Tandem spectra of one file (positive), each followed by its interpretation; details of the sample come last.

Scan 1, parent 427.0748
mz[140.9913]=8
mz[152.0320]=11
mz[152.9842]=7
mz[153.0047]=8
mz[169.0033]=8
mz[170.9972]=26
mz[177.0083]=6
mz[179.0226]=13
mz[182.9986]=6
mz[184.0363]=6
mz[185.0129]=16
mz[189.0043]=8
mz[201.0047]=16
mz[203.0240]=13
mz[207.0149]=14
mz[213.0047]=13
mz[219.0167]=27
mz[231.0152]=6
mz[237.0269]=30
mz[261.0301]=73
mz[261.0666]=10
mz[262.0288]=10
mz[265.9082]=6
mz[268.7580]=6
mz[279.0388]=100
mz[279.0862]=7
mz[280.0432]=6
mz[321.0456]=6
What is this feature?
Ranked ion formulas (unconfirmed): C16H19N4O6S2+ (100% of fragment height). tR 0.6 min.

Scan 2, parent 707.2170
mz[168.0625]=6
mz[204.0956]=14
mz[261.0262]=11
mz[330.9820]=9
mz[363.3793]=8
mz[365.0110]=7
mz[365.1064]=100 (C14H21O11+)
mz[366.1088]=24
mz[367.1436]=8
mz[368.1349]=5
mz[376.9291]=6
mz[414.0457]=9
mz[426.9684]=6
mz[427.0572]=6
mz[433.0051]=9
mz[441.7167]=6
mz[463.0838]=9
mz[468.8680]=6
mz[480.0179]=7
mz[481.9859]=6
mz[516.6193]=6
mz[573.9376]=7
mz[602.0676]=6
mz[622.0292]=6
mz[622.8893]=7
mz[644.0079]=13
mz[645.0176]=8
mz[645.0551]=6
Identity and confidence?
Tentative composition C33H39O17+. Estimated probability 0.52. tR 1.3 min.

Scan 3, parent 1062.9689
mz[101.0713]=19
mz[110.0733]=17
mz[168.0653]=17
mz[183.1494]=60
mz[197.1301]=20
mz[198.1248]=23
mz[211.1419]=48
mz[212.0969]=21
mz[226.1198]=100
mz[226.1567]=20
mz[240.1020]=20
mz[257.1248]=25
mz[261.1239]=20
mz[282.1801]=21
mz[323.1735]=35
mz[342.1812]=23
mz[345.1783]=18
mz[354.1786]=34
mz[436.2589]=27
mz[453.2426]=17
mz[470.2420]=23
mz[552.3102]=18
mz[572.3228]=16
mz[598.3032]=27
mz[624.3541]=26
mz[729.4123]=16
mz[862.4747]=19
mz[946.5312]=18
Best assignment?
Fragments with one fitting formula: 101.0713 C4H9N2O+. tR 5.0 min.

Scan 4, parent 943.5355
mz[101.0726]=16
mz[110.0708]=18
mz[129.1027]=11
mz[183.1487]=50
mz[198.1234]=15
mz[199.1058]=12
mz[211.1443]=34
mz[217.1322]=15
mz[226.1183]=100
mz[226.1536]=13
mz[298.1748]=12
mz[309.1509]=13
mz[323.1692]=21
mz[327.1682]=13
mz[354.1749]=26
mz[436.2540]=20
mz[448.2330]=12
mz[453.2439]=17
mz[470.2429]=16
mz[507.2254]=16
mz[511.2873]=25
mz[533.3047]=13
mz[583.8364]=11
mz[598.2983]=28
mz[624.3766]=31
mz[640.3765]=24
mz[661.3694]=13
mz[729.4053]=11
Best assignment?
Fragments with one fitting formula: 129.1027 C6H13N2O+, 110.0708 C5H8N3+. Possible markers: 110.0708 (histidine immonium). tR 5.1 min.

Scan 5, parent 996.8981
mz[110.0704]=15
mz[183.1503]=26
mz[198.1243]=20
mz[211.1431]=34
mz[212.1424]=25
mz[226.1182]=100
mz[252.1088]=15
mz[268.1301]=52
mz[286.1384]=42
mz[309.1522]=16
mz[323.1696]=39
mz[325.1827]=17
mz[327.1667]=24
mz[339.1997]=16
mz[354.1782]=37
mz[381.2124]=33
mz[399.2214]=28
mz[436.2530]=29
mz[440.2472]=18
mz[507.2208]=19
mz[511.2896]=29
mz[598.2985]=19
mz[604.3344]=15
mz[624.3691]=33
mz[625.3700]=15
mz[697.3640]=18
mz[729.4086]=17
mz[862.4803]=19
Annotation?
Tentative composition C64H118NO6+. A better scan would help confirm this. tR 5.2 min.

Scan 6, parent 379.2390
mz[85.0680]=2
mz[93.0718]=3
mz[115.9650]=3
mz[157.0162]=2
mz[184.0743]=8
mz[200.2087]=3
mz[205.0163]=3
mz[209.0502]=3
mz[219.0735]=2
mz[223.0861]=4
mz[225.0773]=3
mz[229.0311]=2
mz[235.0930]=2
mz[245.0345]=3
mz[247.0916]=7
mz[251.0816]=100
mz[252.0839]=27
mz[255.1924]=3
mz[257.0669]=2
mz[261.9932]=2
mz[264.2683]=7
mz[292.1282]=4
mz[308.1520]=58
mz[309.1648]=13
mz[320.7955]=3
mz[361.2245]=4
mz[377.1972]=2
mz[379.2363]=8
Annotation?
Ranked ion formulas (unconfirmed): C24H31N2O2+ (40% of fragment height). tR 9.0 min.

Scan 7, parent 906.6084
mz[104.1136]=6
mz[137.1318]=4
mz[188.0911]=5 (C8H14NO4+)
mz[220.0336]=6
mz[245.2274]=4
mz[267.2596]=5
mz[304.0862]=6
mz[305.9803]=16
mz[306.0116]=6
mz[335.2575]=4 (C21H35O3+)
mz[338.1827]=4
mz[383.0167]=5
mz[422.9965]=5
mz[441.3381]=4 (C29H45O3+)
mz[528.3471]=5 (C28H51NO6P+)
mz[545.0883]=4
mz[561.1572]=4
mz[603.5378]=100 (C39H71O4+)
mz[603.6653]=4
mz[604.5428]=57 (C35H75NO4P+)
mz[605.5439]=14
mz[606.5394]=4
mz[649.5125]=5
mz[730.3290]=4
mz[822.5815]=11 (C43H85NO11P+ (C4H4O2 lost))
mz[839.4839]=5
mz[906.6000]=7 (C47H89NO13P+ (precursor))
Annotation?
[M+H]+ of C47H88NO13P; a weak lead is CCCCCC=CCC=CCCCCCCCC(=O)OC(COC(=O)CCCCCCCCCCCCCCCCC)COP(=O)(O)OCCNCC1(O)OCC(O)C(O)C1O or something close to it. Class: Glycerophospholipids. Estimated probability 0.52. tR 9.4 min.
Candidates for C47H88NO13P [M+H]+, with the chance of each: CCCCCC=CCC=CCCCCCCCC(=O)OC(COC(=O)CCCCCCCCCCCCCCCCC)COP(=O)(O)OCCNCC1(O)OCC(O)C(O)C1O, p=0.29; not listed, p=0.71

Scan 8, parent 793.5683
mz[81.0701]=6 (C6H9+)
mz[104.1081]=6
mz[113.1346]=9
mz[115.0765]=14
mz[117.0695]=7 (C9H9+)
mz[117.0846]=8
mz[139.1167]=6
mz[157.1180]=13
mz[183.2123]=7
mz[184.0764]=28
mz[185.0713]=6
mz[201.1691]=8
mz[267.2657]=6
mz[268.2670]=6
mz[284.9998]=6
mz[310.3109]=15
mz[339.2889]=6 (C21H39O3+)
mz[341.2962]=7
mz[342.3172]=8
mz[349.2567]=6
mz[351.2788]=7
mz[367.2700]=13
mz[605.5462]=16 (C37H74NaO4+)
mz[631.5673]=6 (C41H75O4+)
mz[649.5108]=8
mz[651.5371]=100 (C43H71O4+)
mz[652.5369]=46
mz[653.5425]=10
Which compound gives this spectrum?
Tentative composition C44H83NaO8P+. This ion alone may not settle the call. Estimated probability 0.64. tR 9.8 min.

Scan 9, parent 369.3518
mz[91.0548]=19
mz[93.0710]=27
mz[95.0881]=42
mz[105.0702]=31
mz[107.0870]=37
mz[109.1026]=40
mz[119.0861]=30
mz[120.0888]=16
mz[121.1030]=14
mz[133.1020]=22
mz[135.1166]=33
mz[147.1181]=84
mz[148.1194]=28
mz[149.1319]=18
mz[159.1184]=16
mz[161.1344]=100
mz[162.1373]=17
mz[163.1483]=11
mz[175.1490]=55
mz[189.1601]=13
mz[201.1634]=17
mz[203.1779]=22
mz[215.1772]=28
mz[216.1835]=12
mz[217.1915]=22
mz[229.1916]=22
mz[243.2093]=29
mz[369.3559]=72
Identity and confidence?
Fragments with one fitting formula: 163.1483 C12H19+, 149.1319 C11H17+, 135.1166 C10H15+, 119.0861 C9H11+, 105.0702 C8H9+, 91.0548 C7H7+. Possible markers: 91.0548 (benzyl or tropylium). tR 10.4 min.

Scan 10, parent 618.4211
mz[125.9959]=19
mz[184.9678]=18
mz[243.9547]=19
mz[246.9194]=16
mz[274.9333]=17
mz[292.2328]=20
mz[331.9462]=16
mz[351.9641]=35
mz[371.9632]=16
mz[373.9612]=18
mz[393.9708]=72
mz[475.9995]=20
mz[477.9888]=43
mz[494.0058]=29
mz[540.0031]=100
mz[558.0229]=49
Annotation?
Tentative composition C32H60NO10+. The call may need more than this one scan. Much of the strong signal is not assigned to this ion. tR 11.5 min.

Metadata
Sample origin: Homo sapiens
Mass spectrometer: maXis
Study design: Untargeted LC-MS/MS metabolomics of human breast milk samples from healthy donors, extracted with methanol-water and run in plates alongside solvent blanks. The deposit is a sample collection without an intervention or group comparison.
Sample: method: positive ESI, C18 RP-UPLC, maXis Impact, 5 uL injection; extract: methanol-water (4:1); clinical group: healthy; material: breast milk
